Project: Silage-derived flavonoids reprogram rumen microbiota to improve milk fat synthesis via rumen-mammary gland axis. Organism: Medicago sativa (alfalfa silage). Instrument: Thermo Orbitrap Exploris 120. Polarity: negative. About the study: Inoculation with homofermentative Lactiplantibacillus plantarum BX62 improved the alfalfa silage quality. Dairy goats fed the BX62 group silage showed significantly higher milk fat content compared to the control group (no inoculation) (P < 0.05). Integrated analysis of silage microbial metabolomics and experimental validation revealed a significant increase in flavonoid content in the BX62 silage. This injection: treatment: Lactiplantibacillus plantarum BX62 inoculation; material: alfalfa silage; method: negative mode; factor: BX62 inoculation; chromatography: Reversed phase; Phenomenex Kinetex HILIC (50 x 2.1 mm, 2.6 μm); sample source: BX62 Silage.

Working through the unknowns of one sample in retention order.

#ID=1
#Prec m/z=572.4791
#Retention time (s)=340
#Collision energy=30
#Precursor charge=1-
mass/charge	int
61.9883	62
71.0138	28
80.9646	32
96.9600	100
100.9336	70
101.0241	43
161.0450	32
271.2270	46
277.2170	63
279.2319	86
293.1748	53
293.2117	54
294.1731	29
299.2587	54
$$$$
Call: Small ions: 161.0450 C6H9O5-, 101.0241 C4H5O3-, 71.0138 C3H3O2-. Commonly read as 161.0450 (hexose fragment), though other structures fit. No formula scored well. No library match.

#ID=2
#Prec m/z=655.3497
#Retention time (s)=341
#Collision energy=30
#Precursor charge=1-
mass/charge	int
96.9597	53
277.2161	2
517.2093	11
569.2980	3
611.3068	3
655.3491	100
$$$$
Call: Tentative formulas, best first: C34H55O10S-, score 0.22. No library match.

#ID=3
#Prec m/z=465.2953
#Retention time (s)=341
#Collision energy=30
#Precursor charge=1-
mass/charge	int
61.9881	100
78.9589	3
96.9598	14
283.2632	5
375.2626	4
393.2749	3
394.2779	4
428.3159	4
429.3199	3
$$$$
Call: Tentative formulas, best first: C25H41N2O6-, score 0.46. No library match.

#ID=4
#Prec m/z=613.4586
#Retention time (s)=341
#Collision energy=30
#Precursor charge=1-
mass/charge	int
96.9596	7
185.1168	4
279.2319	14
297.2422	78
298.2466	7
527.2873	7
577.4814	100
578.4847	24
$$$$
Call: Tentative composition C36H66ClO5-.
Annotated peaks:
  m/z 577.4814 C36H65O5- (HCl lost)
  m/z 297.2422 C18H33O3-
  m/z 279.2319 C18H31O2-
  m/z 185.1168 C10H17O3-

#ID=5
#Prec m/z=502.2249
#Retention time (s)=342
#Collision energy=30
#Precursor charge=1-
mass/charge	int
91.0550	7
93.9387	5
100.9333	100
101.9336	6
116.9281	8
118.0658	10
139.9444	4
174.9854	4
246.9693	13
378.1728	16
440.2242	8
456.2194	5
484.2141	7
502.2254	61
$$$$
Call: Small ions: 118.0658 C8H8N-, 91.0550 C7H7-. No formula scored well. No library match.

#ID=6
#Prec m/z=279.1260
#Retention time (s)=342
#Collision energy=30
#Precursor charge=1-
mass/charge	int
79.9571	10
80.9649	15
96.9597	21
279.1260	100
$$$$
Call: Likely formula C12H24O5S ([M-H]-, ion C12H23O5S-).
Annotated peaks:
  m/z 279.1260 C12H23O5S- precursor
  m/z 96.9597 HO4S-
  m/z 80.9649 HO3S-

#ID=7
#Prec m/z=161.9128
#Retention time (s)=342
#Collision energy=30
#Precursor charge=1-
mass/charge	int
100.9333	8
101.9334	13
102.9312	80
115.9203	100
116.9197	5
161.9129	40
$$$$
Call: Reads as inorganic or metal-containing ion.

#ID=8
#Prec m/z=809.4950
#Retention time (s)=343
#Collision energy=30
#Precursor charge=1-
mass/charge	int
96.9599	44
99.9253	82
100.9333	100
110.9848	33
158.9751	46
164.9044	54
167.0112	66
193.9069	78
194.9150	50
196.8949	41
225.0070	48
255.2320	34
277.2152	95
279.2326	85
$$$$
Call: No formula scored well. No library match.

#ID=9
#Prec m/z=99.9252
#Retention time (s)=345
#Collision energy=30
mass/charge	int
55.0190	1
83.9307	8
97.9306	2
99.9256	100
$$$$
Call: Reads as inorganic or metal-containing ion.

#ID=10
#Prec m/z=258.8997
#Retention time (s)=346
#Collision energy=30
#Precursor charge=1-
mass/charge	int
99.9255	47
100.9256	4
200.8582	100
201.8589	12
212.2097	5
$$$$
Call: Reads as inorganic or metal-containing ion.

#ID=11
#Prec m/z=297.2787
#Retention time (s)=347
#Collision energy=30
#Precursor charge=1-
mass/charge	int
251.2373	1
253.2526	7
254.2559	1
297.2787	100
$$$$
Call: Likely formula C19H38O2 ([M-H]-, ion C19H37O2-).
Annotated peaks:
  m/z 297.2787 C19H37O2- precursor
  m/z 253.2526 C17H33O- (C2H4O lost)
  m/z 251.2373 C17H31O- (C2H6O lost)

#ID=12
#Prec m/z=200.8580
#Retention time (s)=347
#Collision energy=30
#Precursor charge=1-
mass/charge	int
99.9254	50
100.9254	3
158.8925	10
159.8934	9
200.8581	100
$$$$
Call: Reads as inorganic or metal-containing ion.

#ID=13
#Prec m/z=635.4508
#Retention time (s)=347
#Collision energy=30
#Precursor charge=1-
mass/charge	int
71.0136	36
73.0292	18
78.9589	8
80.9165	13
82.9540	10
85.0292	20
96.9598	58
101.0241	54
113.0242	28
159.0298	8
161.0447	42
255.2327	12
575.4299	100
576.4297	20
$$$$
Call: Tentative composition C37H63O8-.
Annotated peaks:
  m/z 575.4299 C35H59O6- (C2H4O2 lost)
  m/z 255.2327 C16H31O2-
  m/z 161.0447 C6H9O5-
  m/z 159.0298 C6H7O5-
  m/z 113.0242 C5H5O3-
  m/z 101.0241 C4H5O3-
  m/z 85.0292 C4H5O2-
  m/z 73.0292 C3H5O2-
  m/z 71.0136 C3H3O2-

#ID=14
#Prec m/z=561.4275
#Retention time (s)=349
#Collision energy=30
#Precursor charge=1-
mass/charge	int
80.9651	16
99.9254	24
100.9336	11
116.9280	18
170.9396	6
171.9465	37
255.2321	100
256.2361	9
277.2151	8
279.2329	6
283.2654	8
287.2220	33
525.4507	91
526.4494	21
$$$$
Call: Likely formula C32H62O5 ([M+Cl]-, ion C32H62ClO5-). Another ion of the same compound would help confirm this.
Annotated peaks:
  m/z 525.4507 C32H61O5- (HCl lost)
  m/z 287.2220 C16H31O4-
  m/z 279.2329 C18H31O2-
  m/z 255.2321 C16H31O2-

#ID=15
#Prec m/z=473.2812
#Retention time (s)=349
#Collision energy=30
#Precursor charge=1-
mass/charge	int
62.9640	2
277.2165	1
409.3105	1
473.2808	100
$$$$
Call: Composition C28H42O4P-; not identified further. A better scan would help confirm this.

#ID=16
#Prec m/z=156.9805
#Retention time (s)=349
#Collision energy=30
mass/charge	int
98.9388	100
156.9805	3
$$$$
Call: Reads as inorganic or metal-containing ion.

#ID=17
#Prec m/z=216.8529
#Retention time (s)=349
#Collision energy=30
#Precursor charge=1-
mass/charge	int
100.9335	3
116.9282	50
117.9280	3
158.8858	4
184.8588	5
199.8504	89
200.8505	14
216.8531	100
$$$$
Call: Reads as inorganic or metal-containing ion.

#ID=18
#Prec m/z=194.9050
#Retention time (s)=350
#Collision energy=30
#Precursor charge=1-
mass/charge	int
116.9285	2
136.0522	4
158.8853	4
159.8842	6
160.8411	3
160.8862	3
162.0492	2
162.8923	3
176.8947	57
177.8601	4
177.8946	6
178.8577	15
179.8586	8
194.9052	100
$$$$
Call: Reads as inorganic or metal-containing ion.

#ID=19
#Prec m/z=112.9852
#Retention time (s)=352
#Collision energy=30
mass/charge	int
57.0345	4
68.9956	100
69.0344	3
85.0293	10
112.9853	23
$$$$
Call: Tentatively Trifluoroacetic acid, O=C(O)C(F)(F)F (C2HF3O2, [M-H]-). This spectrum alone may not be enough to confirm it.
Annotated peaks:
  m/z 112.9853 C2F3O2- precursor
  m/z 68.9956 CF3- (CO2 lost)
Chance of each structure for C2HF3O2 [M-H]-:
  Trifluoroacetic acid, O=C(O)C(F)(F)F: 0.57
  not listed: 0.43

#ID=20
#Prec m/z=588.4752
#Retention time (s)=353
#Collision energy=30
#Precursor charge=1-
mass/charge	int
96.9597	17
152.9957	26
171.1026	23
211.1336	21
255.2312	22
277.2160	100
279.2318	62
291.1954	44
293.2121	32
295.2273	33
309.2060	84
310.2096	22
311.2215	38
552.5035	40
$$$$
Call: No formula scored well. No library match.

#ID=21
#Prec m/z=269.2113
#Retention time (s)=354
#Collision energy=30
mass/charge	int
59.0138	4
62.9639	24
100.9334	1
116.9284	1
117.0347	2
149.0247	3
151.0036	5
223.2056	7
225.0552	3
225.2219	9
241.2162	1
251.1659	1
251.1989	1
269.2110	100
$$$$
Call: Tentative composition C16H29O3-. The spectrum may be mixed.

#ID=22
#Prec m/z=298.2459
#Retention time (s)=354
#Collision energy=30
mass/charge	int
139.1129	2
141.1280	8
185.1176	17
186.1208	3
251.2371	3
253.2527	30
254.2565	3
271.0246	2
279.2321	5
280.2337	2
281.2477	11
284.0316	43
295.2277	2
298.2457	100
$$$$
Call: Composition C18H33O3-; not identified further. Class: Fatty Acyls. The selected precursor is its M+1 isotope peak.

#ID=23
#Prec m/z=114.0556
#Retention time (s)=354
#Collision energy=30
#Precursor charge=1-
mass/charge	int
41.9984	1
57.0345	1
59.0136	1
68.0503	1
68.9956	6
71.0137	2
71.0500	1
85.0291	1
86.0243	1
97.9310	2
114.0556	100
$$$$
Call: Composition C5H8NO2-; not identified further.

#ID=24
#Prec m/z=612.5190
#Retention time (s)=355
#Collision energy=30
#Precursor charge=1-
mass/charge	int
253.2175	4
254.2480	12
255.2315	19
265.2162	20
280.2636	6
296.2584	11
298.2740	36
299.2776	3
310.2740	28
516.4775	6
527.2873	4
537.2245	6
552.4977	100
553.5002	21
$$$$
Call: A weak lead: Cer 34:1;O3, C34H67NO4, [M+CH3COO]-.
Annotated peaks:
  m/z 552.4977 C34H66NO4- (C2H4O2 lost)
  m/z 516.4775 C34H62NO2- (C2H8O4 lost)
  m/z 310.2740 C19H36NO2-
  m/z 298.2740 C18H36NO2-
  m/z 296.2584 C18H34NO2-
  m/z 280.2636 C18H34NO-
  m/z 265.2162 C17H29O2-
  m/z 255.2315 C16H31O2-
  m/z 254.2480 C16H32NO-

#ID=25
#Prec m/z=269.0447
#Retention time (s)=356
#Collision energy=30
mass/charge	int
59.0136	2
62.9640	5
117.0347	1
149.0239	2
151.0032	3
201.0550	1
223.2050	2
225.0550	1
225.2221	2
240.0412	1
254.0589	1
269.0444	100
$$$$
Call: Composition C15H9O5-; not identified further. The spectrum may be mixed.

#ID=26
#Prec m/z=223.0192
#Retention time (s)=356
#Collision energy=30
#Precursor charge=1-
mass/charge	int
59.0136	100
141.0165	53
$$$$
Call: Likely salt cluster ion: C6H9O6Na2-.

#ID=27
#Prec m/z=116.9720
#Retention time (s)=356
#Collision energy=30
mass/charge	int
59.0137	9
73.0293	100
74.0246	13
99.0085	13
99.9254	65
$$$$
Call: No formula scored well. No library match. The spectrum may be mixed.

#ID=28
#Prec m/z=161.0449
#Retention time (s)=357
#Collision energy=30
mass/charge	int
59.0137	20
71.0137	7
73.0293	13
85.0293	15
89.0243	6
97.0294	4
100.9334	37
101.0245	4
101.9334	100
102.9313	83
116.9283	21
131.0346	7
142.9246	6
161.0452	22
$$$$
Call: Composition C6H9O5-; not identified further. May be an in-source fragment. Some main peaks are unassigned, so the spectrum may be mixed. The spectrum may be mixed.

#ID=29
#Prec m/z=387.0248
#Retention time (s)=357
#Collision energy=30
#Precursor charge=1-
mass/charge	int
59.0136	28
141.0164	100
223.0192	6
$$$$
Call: Likely salt cluster ion: C10H15O10Na4-.
